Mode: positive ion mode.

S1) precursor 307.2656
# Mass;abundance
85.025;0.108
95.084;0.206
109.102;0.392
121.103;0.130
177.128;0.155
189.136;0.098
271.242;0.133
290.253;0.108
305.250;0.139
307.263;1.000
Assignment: The ion is C20H35O2+. A better scan would help confirm this. Retention 7.3 min.

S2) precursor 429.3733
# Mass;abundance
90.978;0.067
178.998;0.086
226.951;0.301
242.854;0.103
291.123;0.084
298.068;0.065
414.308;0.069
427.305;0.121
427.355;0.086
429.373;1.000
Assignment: Ion formula probably C29H49O2+. A better scan would help confirm this. Retention 8.4 min.

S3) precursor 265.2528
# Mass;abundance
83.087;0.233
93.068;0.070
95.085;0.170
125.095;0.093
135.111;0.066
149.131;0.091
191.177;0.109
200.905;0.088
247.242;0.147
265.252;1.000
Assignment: Neutral losses: H2O to 247.242. Main product ions: 247.242 C18H31+, 125.095 C8H13O+, 95.085 C7H11+. Ion C18H33O+, likely [M+H]+ of C18H32O; structure open. Retention 7.7 min.

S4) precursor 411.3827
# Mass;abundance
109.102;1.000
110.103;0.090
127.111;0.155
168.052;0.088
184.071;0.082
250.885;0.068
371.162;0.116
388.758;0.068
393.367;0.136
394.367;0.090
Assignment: Assigned ions: 127.111 C8H15O+, 109.102 C8H13+. Ion formula probably C26H51O3+. Retention 8.2 min.

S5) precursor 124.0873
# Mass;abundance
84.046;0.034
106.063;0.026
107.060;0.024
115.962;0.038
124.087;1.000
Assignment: Neutral losses: NH3 to 107.060. Ion formula probably C6H10N3+. Retention 7.8 min.

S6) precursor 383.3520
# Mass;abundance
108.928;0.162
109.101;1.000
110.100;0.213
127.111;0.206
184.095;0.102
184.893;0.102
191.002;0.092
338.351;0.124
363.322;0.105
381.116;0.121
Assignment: Peaks explained: 127.111 C8H15O+, 109.101 C8H13+. Ion formula probably C24H47O3+. Retention 7.7 min.

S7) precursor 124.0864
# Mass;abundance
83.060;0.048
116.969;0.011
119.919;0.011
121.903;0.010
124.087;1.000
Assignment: Ion formula probably C6H10N3+. Retention 8.4 min.

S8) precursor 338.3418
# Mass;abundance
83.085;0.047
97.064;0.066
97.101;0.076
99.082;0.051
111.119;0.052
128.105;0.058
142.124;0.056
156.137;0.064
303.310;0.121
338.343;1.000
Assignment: Peaks explained: 142.124 C8H16NO+, 97.101 C7H13+, 97.064 C6H9O+. The ion is C22H44NO+. Retention 8.3 min.

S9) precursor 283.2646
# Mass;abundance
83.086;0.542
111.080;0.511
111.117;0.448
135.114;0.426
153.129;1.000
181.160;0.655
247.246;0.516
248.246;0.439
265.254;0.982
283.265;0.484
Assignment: Neutral losses: H2O to 265.254. Assigned ions: 265.254 C18H33O+, 181.160 C12H21O+, 111.080 C7H11O+, 83.086 C6H11+. The ion is C18H35O2+. Retention 7.6 min.

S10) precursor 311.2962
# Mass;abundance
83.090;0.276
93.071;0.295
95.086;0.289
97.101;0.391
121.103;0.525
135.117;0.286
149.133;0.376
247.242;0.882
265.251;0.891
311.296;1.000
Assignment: Ion C20H39O2+, likely [M+H]+ of C20H38O2; structure open. A better scan would help confirm this. Retention 7.5 min.

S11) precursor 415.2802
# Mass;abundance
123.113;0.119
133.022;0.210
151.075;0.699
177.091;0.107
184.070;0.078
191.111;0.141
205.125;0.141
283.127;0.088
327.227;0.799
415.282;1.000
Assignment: Ion formula probably C24H40NaO4+. A better scan would help confirm this. Retention 7.7 min.

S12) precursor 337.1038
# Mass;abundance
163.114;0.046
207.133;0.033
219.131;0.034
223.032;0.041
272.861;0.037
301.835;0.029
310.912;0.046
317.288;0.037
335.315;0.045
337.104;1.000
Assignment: Ion formula probably C18H18NaO5+. A better scan would help confirm this. Retention 8.0 min.

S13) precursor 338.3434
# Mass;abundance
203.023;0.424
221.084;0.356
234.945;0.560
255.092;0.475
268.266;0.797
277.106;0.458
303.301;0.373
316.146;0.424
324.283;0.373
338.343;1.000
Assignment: Ion formula probably C22H44NO+. A better scan would help confirm this. Retention 7.6 min.

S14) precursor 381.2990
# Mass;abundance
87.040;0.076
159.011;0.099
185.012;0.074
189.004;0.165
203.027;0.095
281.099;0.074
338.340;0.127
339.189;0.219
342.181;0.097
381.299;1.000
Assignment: Ion formula probably C23H41O4+. A better scan would help confirm this. Retention 7.6 min.

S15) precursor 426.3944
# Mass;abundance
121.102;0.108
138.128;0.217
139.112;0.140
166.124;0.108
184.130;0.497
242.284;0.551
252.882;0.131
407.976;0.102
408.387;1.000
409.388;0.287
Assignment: The ion is C26H52NO3+. A better scan would help confirm this. Retention 7.7 min.

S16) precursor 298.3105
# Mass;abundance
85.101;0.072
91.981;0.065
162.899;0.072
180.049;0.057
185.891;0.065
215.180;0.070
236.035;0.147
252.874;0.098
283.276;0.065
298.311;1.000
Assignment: The ion is C19H40NO+. Retention 8.1 min.

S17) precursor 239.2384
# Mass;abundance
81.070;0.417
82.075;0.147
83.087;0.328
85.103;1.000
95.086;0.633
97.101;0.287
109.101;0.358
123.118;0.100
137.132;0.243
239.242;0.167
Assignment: Fragment formulas: 109.101 C8H13+, 95.086 C7H11+, 81.070 C6H9+. The ion is C16H31O+. Retention 7.5 min.

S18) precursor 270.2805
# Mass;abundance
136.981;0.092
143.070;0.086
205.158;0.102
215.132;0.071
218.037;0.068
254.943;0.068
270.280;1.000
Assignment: Ion formula probably C17H36NO+. A better scan would help confirm this. Retention 7.9 min.

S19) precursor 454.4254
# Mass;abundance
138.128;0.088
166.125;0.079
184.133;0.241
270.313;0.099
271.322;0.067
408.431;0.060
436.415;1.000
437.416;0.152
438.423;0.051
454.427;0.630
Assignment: Neutral losses: H2O to 436.415. The ion is C28H56NO3+. A better scan would help confirm this. Retention 8.2 min.

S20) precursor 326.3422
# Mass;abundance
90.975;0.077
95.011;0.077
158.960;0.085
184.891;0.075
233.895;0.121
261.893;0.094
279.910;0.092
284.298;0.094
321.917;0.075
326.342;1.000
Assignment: Ion formula probably C21H44NO+. A better scan would help confirm this. Retention 8.3 min.

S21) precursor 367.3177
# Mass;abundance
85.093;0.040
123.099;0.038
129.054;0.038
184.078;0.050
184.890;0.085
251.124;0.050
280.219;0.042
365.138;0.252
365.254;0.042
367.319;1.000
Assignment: Ion formula probably C21H44NaO3+. A better scan would help confirm this. Retention 8.0 min.

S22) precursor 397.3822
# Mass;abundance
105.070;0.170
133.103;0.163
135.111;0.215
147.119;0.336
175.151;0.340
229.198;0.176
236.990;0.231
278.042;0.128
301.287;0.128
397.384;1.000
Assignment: Ion formula probably C29H49+. A better scan would help confirm this. Much of the strong signal is not assigned to this ion. Retention 8.2 min.

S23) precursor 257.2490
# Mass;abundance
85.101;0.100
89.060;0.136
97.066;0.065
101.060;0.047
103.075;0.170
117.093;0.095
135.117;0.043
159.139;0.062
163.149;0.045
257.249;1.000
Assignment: The ion is C16H33O2+. Retention 7.5 min.

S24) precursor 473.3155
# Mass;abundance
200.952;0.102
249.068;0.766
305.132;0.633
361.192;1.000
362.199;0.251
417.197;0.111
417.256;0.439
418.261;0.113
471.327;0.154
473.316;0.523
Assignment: Ion C29H46O3P+, likely [M+H]+ of C29H45O3P; structure open. Retention 8.2 min.
Ranked candidates for C29H45O3P [M+H]+: 0.25 CC(C)(C)c1ccc(OP(C)(=O)Oc2ccc(C(C)(C)C)cc2C(C)(C)C)c(C(C)(C)C)c1; 0.14 bis(2,4-ditert-butylphenyl) methyl phosphite, COP(Oc1ccc(C(C)(C)C)cc1C(C)(C)C)Oc1ccc(C(C)(C)C)cc1C(C)(C)C; 0.11 Cc1cc(C(C)(C)C)c(OP(O)Oc2ccc(C(C)(C)C)cc2C(C)(C)C)c(C(C)(C)C)c1; 0.50 none of these

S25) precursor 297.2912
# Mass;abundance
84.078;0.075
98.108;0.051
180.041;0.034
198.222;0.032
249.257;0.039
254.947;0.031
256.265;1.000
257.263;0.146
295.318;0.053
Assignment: Ion formula probably C18H37N2O+. A better scan would help confirm this. Retention 7.8 min.

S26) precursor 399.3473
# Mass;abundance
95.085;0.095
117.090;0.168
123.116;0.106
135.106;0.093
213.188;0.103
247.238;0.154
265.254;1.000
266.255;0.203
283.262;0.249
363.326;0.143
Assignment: Neutral losses: 2 H2O to 363.326. Ion formula probably C24H47O4+. A better scan would help confirm this. Retention 8.1 min.

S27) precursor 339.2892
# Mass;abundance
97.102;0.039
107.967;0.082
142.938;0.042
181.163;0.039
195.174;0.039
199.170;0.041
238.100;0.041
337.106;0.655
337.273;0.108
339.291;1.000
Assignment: Ion formula probably C21H39O3+. A better scan would help confirm this. Retention 7.4 min.

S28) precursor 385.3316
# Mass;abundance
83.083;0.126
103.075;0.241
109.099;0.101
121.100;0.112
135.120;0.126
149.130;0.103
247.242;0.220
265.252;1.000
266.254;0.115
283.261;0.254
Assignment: Ion formula probably C23H45O4+. A better scan would help confirm this. Retention 7.9 min.
Ranked candidates for C23H44O4 [M+H]+: 0.10 12-(oxan-2-yloxy)octadecanoic acid, CCCCCCC(CCCCCCCCCCC(=O)O)OC1CCCCO1; 0.04 12-pentanoyloxyoctadecanoic acid, CCCCCCC(CCCCCCCCCCC(=O)O)OC(=O)CCCC; 0.86 none of these

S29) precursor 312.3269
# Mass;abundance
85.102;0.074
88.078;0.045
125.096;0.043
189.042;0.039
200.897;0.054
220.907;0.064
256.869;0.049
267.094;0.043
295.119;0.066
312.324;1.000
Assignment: Main product ions: 125.096 C8H13O+, 85.102 C6H13+. Ion formula probably C20H42NO+. Retention 7.9 min.

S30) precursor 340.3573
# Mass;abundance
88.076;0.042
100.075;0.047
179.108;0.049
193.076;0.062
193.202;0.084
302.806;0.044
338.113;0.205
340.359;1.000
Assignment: Ion formula probably C22H46NO+. A better scan would help confirm this. Retention 8.5 min.

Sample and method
Organism: Homo sapiens
MS platform: impact
Study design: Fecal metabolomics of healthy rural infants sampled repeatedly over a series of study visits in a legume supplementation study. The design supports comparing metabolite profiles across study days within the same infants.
Extract: ethanol-water (9:1)
Clinical group: healthy
Method: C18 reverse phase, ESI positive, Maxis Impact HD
Material: feces
Time: day 24
Project: Malawi Legume Study
